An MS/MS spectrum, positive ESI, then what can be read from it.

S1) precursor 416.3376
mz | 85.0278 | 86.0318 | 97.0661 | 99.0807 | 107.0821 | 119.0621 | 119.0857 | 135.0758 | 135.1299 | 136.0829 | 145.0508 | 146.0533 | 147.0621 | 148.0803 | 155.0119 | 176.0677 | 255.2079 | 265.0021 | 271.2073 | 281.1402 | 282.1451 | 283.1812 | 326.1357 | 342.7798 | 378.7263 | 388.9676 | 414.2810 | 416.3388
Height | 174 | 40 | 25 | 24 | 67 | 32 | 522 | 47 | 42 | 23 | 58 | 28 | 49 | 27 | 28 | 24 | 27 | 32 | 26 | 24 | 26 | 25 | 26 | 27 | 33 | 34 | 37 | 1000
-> By mass alone: 119.0857 C9H11+, 85.0278 C4H5O2+. Ranked ion formulas (unconfirmed): C23H46NO5+ (34% of fragment height). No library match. tR 229 s.

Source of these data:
Species: Mus musculus
Mass spectrometer: maXis
This injection: health: autism spectrum disorder model
Project: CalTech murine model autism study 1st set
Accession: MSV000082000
